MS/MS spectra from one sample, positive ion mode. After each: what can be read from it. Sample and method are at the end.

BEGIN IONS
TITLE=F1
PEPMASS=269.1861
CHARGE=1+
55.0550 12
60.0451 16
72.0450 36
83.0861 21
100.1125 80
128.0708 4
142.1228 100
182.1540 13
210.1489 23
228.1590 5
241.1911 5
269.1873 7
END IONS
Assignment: Best ion formula, uncertain: C14H25N2O3+. It comes off at 157 s.
Peak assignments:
- m/z 55.0550 C4H7+
- m/z 60.0451 C2H6NO+
- m/z 72.0450 C3H6NO+ (loss of C11H19NO2)
- m/z 83.0861 C6H11+ (loss of C8H14N2O3)
- m/z 100.1125 C6H14N+ (loss of C8H11NO3)
- m/z 142.1228 C8H16NO+ (loss of C6H9NO2)
- m/z 182.1540 C11H20NO+ (loss of C3H5NO2)
- m/z 210.1489 C12H20NO2+ (loss of C2H5NO)
- m/z 241.1911 C13H25N2O2+ (loss of CO)
- m/z 269.1873 C14H25N2O3+ (precursor)

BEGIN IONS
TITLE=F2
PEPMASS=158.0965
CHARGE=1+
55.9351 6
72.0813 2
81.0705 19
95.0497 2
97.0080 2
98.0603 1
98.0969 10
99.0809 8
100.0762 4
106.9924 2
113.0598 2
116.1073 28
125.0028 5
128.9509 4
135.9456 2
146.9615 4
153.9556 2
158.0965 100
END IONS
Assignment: Best ion formula, uncertain: C11H12N+. May be an in-source fragment. It comes off at 121 s.

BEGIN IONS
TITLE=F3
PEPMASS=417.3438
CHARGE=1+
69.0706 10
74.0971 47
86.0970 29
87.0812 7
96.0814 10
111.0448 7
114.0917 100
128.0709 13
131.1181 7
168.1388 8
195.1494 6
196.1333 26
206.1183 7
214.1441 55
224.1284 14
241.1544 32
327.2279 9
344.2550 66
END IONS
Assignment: Best ion formula, uncertain: C21H45N4O4+. This ion alone may not settle the call. It comes off at 162 s.
Peak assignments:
- m/z 69.0706 C5H9+
- m/z 74.0971 C4H12N+
- m/z 86.0970 C5H12N+
- m/z 87.0812 C5H11O+
- m/z 96.0814 C6H10N+
- m/z 111.0448 C6H7O2+
- m/z 114.0917 C6H12NO+
- m/z 128.0709 C6H10NO2+
- m/z 131.1181 C6H15N2O+
- m/z 168.1388 C10H18NO+
- m/z 195.1494 C11H19N2O+
- m/z 196.1333 C11H18NO2+
- m/z 206.1183 C12H16NO2+
- m/z 214.1441 C11H20NO3+
- m/z 224.1284 C12H18NO3+ (loss of C9H27N3O)
- m/z 344.2550 C17H34N3O4+ (loss of C4H11N)

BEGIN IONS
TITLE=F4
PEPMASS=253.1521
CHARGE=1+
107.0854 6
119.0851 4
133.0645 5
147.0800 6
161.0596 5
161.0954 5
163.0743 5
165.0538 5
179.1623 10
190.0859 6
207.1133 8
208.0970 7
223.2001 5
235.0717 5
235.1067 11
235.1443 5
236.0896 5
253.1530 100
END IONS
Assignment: Ion formula C11H22N2NaO3+; adduct and structure open. This ion alone may not settle the call. It comes off at 107 s.

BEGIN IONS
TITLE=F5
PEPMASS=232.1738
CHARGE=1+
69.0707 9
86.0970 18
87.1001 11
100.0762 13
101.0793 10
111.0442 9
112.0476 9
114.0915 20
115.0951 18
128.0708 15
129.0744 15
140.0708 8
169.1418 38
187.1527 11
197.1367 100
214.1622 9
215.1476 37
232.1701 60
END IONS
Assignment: Ion formula C11H23N2O3+; adduct and structure open. The selected precursor is its M+1 isotope peak. It comes off at 101 s.

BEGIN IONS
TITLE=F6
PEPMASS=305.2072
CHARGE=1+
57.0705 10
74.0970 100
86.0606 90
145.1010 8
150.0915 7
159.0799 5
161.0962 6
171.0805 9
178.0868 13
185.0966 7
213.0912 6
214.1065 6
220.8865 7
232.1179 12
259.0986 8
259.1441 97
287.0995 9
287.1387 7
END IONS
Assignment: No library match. Formula: undetermined. Small ions: 86.0606 C4H8NO+, 74.0970 C4H12N+, 57.0705 C4H9+. It comes off at 113 s.

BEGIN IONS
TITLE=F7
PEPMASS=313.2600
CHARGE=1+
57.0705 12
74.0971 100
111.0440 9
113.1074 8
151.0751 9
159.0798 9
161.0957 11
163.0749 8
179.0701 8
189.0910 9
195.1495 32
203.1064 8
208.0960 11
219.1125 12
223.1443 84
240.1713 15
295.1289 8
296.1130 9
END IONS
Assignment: Best ion formula, uncertain: C16H33N4O2+. This ion alone may not settle the call. It comes off at 151 s.
Peak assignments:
- m/z 57.0705 C4H9+
- m/z 74.0971 C4H12N+
- m/z 111.0440 C6H7O2+
- m/z 113.1074 C6H13N2+
- m/z 151.0751 C9H11O2+ (loss of C7H22N4)
- m/z 161.0957 C11H13O+ (loss of C5H20N4O)
- m/z 195.1495 C11H19N2O+ (loss of C5H14N2O)
- m/z 240.1713 C12H22N3O2+ (loss of C4H11N)

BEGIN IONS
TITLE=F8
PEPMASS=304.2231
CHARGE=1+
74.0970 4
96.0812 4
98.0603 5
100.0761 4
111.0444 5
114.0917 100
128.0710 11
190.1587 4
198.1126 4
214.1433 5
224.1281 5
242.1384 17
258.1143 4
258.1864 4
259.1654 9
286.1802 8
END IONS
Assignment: Best ion formula, uncertain: C14H30N3O4+. It comes off at 143 s.
Peak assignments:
- m/z 74.0970 C4H12N+
- m/z 96.0812 C6H10N+
- m/z 98.0603 C5H8NO+
- m/z 100.0761 C5H10NO+
- m/z 111.0444 C6H7O2+ (loss of C8H23N3O2)
- m/z 114.0917 C6H12NO+ (loss of C8H18N2O3)
- m/z 128.0710 C6H10NO2+ (loss of C8H20N2O2)
- m/z 190.1587 C13H20N+ (loss of CH10N2O4)
- m/z 259.1654 C12H23N2O4+ (loss of C2H7N)

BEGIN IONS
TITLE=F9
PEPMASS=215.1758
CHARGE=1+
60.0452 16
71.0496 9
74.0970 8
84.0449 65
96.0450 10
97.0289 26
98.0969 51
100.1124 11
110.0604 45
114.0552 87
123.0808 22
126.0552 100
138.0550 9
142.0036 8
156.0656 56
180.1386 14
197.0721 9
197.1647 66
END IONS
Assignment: Best ion formula, uncertain: C11H23N2O2+. It comes off at 57 s.
Peak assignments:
- m/z 60.0452 C2H6NO+ (loss of C9H17NO)
- m/z 71.0496 C4H7O+ (loss of C7H16N2O)
- m/z 74.0970 C4H12N+ (loss of C7H11NO2)
- m/z 84.0449 C4H6NO+ (loss of C7H17NO)
- m/z 96.0450 C5H6NO+ (loss of C6H17NO)
- m/z 97.0289 C5H5O2+ (loss of C6H18N2)
- m/z 98.0969 C6H12N+ (loss of C5H11NO2)
- m/z 100.1124 C6H14N+ (loss of C5H9NO2)
- m/z 110.0604 C6H8NO+ (loss of C5H15NO)
- m/z 114.0552 C5H8NO2+ (loss of C6H15N)
- m/z 123.0808 C8H11O+ (loss of C3H12N2O)
- m/z 180.1386 C11H18NO+ (loss of H2O + NH3)
- m/z 197.1647 C11H21N2O+ (loss of H2O)

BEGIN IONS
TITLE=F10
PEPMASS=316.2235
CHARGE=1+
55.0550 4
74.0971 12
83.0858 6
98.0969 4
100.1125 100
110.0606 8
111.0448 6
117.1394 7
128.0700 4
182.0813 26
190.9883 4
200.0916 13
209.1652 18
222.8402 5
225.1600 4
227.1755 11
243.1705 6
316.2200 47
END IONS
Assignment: Best ion formula, uncertain: C15H30N3O4+. It comes off at 66 s.
Peak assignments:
- m/z 74.0971 C4H12N+
- m/z 83.0858 C6H11+
- m/z 98.0969 C6H12N+
- m/z 100.1125 C6H14N+
- m/z 110.0606 C6H8NO+
- m/z 111.0448 C6H7O2+
- m/z 117.1394 C6H17N2+ (loss of C9H13NO4)
- m/z 128.0700 C6H10NO2+ (loss of C9H20N2O2)
- m/z 200.0916 C9H14NO4+ (loss of C6H16N2)
- m/z 209.1652 C12H21N2O+ (loss of C3H9NO3)
- m/z 227.1755 C12H23N2O2+ (loss of C3H7NO2)
- m/z 243.1705 C12H23N2O3+ (loss of C3H7NO)

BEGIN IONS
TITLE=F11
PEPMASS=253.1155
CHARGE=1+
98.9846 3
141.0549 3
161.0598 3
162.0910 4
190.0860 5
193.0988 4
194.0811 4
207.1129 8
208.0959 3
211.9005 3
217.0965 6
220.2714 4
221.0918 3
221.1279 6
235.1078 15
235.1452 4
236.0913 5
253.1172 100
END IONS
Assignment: Ion formula C10H18N2NaO4+; adduct and structure open. This ion alone may not settle the call. It comes off at 81 s.

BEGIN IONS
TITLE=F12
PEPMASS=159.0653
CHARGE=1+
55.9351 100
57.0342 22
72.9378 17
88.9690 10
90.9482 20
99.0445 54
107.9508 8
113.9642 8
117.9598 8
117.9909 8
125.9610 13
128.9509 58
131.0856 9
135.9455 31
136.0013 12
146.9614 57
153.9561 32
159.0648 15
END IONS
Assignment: Best ion formula, uncertain: C7H11O4+. Much of the strong signal is not assigned to this ion. It comes off at 115 s.

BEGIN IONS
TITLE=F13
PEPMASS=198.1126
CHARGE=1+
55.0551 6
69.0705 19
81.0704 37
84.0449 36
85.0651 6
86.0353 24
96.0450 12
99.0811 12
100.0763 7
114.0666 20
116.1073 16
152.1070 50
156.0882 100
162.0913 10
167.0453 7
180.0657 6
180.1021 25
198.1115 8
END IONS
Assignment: Ion formula C10H16NO3+; adduct and structure open. It comes off at 133 s.
Peak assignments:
- m/z 55.0551 C4H7+ (loss of C6H9NO3)
- m/z 69.0705 C5H9+ (loss of C5H7NO3)
- m/z 81.0704 C6H9+ (loss of C4H7NO3)
- m/z 84.0449 C4H6NO+ (loss of C6H10O2)
- m/z 85.0651 C5H9O+ (loss of C5H7NO2)
- m/z 96.0450 C5H6NO+ (loss of C5H10O2)
- m/z 99.0811 C6H11O+ (loss of C4H5NO2)
- m/z 100.0763 C5H10NO+ (loss of C5H6O2)
- m/z 116.1073 C6H14NO+ (loss of C4H2O2)
- m/z 152.1070 C9H14NO+ (loss of CH2O2)
- m/z 162.0913 C10H12NO+ (loss of 2 H2O)
- m/z 180.1021 C10H14NO2+ (loss of H2O)
- m/z 198.1115 C10H16NO3+ (precursor)

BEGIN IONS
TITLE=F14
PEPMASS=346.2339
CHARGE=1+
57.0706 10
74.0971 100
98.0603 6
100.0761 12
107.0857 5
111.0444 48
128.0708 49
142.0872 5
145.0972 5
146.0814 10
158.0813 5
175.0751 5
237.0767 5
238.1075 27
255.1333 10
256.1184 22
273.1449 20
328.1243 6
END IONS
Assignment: Best ion formula, uncertain: C16H32N3O5+. This ion alone may not settle the call. It comes off at 89 s.
Peak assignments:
- m/z 57.0706 C4H9+
- m/z 74.0971 C4H12N+
- m/z 98.0603 C5H8NO+
- m/z 100.0761 C5H10NO+
- m/z 107.0857 C8H11+
- m/z 111.0444 C6H7O2+
- m/z 128.0708 C6H10NO2+
- m/z 142.0872 C7H12NO2+
- m/z 145.0972 C6H13N2O2+
- m/z 146.0814 C6H12NO3+
- m/z 158.0813 C7H12NO3+ (loss of C9H20N2O2)
- m/z 175.0751 C11H11O2+ (loss of C5H21N3O3)
- m/z 273.1449 C12H21N2O5+ (loss of C4H11N)

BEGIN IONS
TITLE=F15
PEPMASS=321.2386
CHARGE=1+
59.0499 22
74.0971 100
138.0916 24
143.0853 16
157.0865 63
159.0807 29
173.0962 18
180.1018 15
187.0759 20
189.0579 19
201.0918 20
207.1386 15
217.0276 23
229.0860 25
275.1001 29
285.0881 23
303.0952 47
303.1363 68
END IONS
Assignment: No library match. Formula: undetermined. Small ions: 74.0971 C4H12N+. It comes off at 118 s.

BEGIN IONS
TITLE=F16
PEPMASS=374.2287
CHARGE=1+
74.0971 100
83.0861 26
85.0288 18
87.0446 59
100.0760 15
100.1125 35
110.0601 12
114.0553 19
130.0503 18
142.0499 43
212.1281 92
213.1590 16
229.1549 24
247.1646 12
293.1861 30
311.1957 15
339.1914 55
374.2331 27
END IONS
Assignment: Best ion formula, uncertain: C17H32N3O6+. It comes off at 161 s.
Peak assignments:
- m/z 74.0971 C4H12N+
- m/z 83.0861 C6H11+
- m/z 85.0288 C4H5O2+
- m/z 87.0446 C4H7O2+
- m/z 100.0760 C5H10NO+
- m/z 100.1125 C6H14N+
- m/z 110.0601 C6H8NO+
- m/z 114.0553 C5H8NO2+
- m/z 130.0503 C5H8NO3+
- m/z 142.0499 C6H8NO3+
- m/z 212.1281 C11H18NO3+ (loss of C6H14N2O3)
- m/z 229.1549 C11H21N2O3+ (loss of C6H11NO3)
- m/z 293.1861 C16H25N2O3+ (loss of CH7NO3)
- m/z 374.2331 C17H32N3O6+ (precursor)

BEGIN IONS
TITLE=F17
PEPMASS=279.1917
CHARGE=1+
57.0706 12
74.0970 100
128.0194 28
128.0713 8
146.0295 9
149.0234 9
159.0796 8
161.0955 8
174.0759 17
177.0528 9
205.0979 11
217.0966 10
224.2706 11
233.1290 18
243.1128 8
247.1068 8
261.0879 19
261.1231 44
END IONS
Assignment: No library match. Formula: undetermined. Small ions: 74.0970 C4H12N+. It comes off at 78 s.

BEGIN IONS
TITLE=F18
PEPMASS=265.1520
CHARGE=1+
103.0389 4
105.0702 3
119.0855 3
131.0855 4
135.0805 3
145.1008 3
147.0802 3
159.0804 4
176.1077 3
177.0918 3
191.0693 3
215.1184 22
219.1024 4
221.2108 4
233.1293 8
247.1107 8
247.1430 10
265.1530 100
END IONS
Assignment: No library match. Formula: undetermined. Losses from the precursor: H2O to 247.1430. Small ions: 103.0389 C4H7O3+. It comes off at 142 s.

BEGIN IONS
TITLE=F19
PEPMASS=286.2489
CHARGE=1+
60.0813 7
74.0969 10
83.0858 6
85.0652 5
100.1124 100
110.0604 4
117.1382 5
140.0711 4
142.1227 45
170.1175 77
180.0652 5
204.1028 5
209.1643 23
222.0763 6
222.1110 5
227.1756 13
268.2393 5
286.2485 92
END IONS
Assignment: Best ion formula, uncertain: C15H32N3O2+. It comes off at 115 s.
Peak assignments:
- m/z 60.0813 C3H10N+
- m/z 74.0969 C4H12N+
- m/z 83.0858 C6H11+
- m/z 85.0652 C5H9O+
- m/z 100.1124 C6H14N+ (loss of C9H18N2O2)
- m/z 110.0604 C6H8NO+ (loss of C9H24N2O)
- m/z 117.1382 C6H17N2+ (loss of C9H15NO2)
- m/z 140.0711 C7H10NO2+ (loss of C8H22N2)
- m/z 142.1227 C8H16NO+ (loss of C7H16N2O)
- m/z 170.1175 C9H16NO2+ (loss of C6H16N2)
- m/z 227.1756 C12H23N2O2+ (loss of C3H9N)
- m/z 268.2393 C15H30N3O+ (loss of H2O)
- m/z 286.2485 C15H32N3O2+ (precursor)

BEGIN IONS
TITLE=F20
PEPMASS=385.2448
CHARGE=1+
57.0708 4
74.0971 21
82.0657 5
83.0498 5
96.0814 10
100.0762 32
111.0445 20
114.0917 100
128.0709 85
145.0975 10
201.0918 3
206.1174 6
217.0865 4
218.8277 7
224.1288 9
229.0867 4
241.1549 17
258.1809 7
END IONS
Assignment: Likely formula C18H32N4O5 ([M+H]+, ion C18H33N4O5+). It comes off at 162 s.
Peak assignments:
- m/z 74.0971 C4H12N+
- m/z 82.0657 C5H8N+
- m/z 83.0498 C5H7O+
- m/z 96.0814 C6H10N+
- m/z 100.0762 C5H10NO+
- m/z 111.0445 C6H7O2+
- m/z 114.0917 C6H12NO+
- m/z 128.0709 C6H10NO2+
- m/z 145.0975 C6H13N2O2+
- m/z 206.1174 C12H16NO2+ (loss of C6H17N3O3)
- m/z 224.1288 C12H18NO3+ (loss of C6H15N3O2)
- m/z 241.1549 C12H21N2O3+ (loss of C6H12N2O2)

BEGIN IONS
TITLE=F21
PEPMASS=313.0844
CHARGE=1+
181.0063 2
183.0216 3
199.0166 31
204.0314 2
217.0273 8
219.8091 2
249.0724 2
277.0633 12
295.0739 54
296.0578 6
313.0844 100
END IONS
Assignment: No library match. Formula: undetermined. Losses from the precursor: NH3 to 296.0578, H2O to 295.0739, 2 H2O to 277.0633. It comes off at 143 s.

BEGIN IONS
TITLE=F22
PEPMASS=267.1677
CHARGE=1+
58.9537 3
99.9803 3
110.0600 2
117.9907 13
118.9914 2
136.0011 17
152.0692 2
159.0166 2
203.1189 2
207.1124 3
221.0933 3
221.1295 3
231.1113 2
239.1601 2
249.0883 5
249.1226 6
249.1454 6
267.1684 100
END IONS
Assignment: Ion formula C12H24N2NaO3+; adduct and structure open. This ion alone may not settle the call. It comes off at 72 s.

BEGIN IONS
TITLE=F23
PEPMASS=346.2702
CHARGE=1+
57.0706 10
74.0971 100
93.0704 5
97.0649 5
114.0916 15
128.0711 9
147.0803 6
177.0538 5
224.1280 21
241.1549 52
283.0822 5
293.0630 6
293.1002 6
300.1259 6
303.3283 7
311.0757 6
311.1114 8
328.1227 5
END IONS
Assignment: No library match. Formula candidates: C17H36N3O4+, score 0.11. Small ions: 128.0711 C6H10NO2+, 114.0916 C6H12NO+, 97.0649 C6H9O+, 93.0704 C7H9+, 74.0971 C4H12N+. It comes off at 160 s.

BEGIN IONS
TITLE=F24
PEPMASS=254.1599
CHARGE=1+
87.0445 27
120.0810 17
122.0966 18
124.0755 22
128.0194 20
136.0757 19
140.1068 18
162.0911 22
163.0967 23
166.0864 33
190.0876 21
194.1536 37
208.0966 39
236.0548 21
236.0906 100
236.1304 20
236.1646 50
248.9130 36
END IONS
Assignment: Best ion formula, uncertain: C10H24NO6+. This spectrum alone may not be enough to confirm it. It comes off at 85 s.

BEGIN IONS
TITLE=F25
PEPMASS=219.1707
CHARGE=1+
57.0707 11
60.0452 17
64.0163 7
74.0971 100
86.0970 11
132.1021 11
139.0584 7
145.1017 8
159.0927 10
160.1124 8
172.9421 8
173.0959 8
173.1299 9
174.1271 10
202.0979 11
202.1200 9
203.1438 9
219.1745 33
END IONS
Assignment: Best ion formula, uncertain: C10H23N2O3+. It comes off at 61 s.
Peak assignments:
- m/z 57.0707 C4H9+ (loss of C6H14N2O3)
- m/z 60.0452 C2H6NO+ (loss of C8H17NO2)
- m/z 74.0971 C4H12N+ (loss of C6H11NO3)
- m/z 86.0970 C5H12N+ (loss of C5H11NO3)
- m/z 132.1021 C6H14NO2+ (loss of C4H9NO)
- m/z 173.1299 C8H17N2O2+ (loss of C2H6O)

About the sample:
Source given for the study: environmental samples
MS platform: Q Exactive
This injection: method: LC-MS/MS positive mode, Q Exactive; material: seawater dissolved organic matter (PPL extract); setting: shipboard incubation experiment
Dataset: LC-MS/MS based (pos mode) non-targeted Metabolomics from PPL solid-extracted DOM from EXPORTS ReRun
Tags: dom, EXPORTS, Marine Metabolomics
